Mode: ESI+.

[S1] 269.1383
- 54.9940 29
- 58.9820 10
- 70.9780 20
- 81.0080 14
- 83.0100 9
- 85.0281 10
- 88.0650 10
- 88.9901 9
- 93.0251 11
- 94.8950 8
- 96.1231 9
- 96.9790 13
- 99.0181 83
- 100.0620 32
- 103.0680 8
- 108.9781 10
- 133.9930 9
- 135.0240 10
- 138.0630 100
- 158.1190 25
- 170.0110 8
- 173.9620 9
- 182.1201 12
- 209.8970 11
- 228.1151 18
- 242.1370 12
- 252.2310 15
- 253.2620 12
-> Formula: undetermined. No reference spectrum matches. Retention 564 s.

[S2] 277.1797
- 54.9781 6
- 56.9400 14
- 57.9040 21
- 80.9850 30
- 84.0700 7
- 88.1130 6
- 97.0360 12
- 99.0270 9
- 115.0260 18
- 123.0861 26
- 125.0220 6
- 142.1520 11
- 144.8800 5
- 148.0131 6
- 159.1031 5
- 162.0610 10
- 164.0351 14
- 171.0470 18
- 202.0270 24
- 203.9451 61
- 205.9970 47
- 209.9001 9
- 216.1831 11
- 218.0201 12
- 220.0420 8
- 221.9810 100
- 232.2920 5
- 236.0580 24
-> Best ion formula, uncertain: C17H25O3+. Some main peaks are unassigned, so the spectrum may be mixed. Retention 561 s.

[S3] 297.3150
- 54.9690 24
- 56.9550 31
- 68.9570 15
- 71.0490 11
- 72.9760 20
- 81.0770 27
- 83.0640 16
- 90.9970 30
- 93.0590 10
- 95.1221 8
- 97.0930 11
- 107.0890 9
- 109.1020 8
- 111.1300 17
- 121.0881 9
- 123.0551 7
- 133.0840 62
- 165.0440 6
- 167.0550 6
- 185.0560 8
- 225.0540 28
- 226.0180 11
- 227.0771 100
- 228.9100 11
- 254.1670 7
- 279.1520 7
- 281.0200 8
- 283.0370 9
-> Formula: undetermined. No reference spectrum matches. Retention 566 s.

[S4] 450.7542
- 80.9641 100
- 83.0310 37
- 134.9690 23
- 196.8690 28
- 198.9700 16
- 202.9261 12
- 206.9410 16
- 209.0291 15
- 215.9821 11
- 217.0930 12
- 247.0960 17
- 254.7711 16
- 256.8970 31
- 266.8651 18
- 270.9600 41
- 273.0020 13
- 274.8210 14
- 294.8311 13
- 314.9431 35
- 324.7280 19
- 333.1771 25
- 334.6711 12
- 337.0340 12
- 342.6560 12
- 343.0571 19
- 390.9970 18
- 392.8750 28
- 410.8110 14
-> Likely inorganic or metal-containing ion. Retention 549 s.

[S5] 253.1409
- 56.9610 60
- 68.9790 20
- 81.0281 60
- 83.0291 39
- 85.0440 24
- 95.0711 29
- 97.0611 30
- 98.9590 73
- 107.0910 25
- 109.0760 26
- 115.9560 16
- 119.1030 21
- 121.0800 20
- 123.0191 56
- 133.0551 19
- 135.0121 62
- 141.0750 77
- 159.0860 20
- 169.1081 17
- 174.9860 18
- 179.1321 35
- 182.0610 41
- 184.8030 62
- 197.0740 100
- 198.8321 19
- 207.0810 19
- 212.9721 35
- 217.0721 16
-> Formula: undetermined. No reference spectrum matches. Retention 550 s.

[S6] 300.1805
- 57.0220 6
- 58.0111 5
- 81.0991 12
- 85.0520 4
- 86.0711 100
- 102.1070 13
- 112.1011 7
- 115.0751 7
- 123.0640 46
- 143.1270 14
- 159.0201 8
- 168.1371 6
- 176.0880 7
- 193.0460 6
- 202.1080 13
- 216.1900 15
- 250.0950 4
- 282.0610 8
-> Formula: undetermined. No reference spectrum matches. Retention 557 s.

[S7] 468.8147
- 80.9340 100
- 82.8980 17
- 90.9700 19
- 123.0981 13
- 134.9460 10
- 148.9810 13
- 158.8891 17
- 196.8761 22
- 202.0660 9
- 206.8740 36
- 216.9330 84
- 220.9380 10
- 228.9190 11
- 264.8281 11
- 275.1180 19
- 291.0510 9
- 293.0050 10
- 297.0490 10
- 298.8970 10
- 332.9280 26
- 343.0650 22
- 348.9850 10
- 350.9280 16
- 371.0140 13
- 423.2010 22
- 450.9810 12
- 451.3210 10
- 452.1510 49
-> Likely inorganic or metal-containing ion. This scan alone may not settle the call. Retention 553 s.

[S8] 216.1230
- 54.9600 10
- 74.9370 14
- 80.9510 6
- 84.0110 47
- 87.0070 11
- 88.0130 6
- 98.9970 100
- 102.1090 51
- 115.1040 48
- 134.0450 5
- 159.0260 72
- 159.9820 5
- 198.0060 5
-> Best ion formula, uncertain: C10H18NO4+. Some main peaks are unassigned, so the spectrum may be mixed. Retention 559 s.

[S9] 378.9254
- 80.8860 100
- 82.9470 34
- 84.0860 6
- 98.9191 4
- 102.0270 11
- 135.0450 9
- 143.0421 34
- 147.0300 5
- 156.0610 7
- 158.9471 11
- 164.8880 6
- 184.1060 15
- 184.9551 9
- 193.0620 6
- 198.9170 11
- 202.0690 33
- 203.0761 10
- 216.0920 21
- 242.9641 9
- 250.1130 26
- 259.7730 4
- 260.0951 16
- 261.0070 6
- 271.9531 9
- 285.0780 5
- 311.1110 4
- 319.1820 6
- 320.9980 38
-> Likely inorganic or metal-containing ion. This scan alone may not settle the call. Retention 563 s.

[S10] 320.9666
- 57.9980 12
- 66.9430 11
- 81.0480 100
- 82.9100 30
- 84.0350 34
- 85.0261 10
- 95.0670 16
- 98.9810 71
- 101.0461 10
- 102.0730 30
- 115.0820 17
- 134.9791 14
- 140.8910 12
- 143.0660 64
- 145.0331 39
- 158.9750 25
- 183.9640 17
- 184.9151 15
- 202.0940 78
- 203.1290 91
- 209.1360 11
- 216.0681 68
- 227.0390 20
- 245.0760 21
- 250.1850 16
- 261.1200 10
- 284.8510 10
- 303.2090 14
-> Likely inorganic or metal-containing ion. This scan alone may not settle the call. Retention 568 s.

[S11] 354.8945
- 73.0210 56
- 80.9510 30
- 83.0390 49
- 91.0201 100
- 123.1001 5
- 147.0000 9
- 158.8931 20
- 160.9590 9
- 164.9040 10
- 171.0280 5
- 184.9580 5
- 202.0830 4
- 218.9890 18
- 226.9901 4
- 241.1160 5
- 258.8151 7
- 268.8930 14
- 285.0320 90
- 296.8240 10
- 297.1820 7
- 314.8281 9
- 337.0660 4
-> Likely inorganic or metal-containing ion. This scan alone may not settle the call. Retention 553 s.

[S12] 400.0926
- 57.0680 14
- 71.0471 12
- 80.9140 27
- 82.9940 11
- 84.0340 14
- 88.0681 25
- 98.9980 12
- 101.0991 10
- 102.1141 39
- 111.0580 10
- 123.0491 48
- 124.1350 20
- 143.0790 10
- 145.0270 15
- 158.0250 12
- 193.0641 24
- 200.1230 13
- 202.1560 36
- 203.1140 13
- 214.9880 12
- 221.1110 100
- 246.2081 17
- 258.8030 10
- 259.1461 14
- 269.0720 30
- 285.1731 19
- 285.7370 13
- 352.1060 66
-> Formula: undetermined. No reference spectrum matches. Retention 566 s.

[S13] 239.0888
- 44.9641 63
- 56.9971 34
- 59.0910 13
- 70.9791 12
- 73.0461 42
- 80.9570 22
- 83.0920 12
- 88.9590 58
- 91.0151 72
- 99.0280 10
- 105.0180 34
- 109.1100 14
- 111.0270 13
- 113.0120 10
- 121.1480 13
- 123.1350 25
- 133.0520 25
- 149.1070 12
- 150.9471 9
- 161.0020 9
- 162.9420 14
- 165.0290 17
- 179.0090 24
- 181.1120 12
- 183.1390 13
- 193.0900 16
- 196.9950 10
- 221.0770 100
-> Best ion formula, uncertain: C10H16NaO5+. Retention 558 s.

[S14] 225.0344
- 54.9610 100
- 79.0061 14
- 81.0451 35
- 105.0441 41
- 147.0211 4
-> Formula: undetermined. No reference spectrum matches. Retention 563 s.

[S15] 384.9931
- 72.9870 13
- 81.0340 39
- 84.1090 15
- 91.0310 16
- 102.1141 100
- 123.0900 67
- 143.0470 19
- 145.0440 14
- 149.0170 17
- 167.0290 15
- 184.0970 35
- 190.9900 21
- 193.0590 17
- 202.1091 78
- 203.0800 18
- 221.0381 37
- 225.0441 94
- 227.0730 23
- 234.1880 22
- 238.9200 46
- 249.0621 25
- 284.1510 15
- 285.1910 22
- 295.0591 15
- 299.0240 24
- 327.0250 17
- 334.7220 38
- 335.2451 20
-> Formula: undetermined. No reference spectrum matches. Retention 550 s.

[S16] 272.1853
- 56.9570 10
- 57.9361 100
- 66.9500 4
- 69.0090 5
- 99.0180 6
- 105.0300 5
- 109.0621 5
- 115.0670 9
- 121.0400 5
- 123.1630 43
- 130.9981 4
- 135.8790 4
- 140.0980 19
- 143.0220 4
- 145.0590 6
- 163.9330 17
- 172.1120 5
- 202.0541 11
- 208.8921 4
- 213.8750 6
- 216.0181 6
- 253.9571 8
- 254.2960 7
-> Composition C14H26NO4+; not identified further. This scan alone may not settle the call. Some main peaks are unassigned, so the spectrum may be mixed. Retention 558 s.

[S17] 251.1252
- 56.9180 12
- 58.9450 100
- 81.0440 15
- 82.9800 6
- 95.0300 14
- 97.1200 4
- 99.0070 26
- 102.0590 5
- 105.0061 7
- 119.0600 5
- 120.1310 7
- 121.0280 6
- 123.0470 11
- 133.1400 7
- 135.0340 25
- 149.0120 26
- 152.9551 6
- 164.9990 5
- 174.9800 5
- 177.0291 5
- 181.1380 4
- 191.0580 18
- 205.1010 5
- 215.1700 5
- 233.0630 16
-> Best ion formula, uncertain: C12H20NaO4+. Some main peaks are unassigned, so the spectrum may be mixed. Retention 555 s.

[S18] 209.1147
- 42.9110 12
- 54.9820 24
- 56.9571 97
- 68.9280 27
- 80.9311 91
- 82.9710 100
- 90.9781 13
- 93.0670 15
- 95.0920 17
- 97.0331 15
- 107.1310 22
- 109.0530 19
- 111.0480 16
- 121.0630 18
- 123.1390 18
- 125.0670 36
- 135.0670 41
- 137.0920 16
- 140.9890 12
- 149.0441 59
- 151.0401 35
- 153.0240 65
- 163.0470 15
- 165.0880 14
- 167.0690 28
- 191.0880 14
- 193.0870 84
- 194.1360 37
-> Formula: undetermined. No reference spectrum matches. Retention 546 s.

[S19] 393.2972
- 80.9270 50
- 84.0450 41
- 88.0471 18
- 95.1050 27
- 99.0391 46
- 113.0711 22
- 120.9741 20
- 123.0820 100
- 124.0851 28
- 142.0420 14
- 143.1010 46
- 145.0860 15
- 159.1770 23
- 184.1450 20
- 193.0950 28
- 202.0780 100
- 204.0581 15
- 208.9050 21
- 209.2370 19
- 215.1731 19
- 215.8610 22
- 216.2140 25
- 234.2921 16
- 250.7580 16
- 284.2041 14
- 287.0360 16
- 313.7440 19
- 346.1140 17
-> Formula: undetermined. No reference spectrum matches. Retention 560 s.

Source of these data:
Source: Homo sapiens
Mass spectrometer: Orbitrap Eclipse
Study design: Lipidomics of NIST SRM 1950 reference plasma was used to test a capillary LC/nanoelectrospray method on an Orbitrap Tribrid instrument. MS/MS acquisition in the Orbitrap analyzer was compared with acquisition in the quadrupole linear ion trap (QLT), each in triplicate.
Method: MS/MS in quadrupole linear ion trap
Material: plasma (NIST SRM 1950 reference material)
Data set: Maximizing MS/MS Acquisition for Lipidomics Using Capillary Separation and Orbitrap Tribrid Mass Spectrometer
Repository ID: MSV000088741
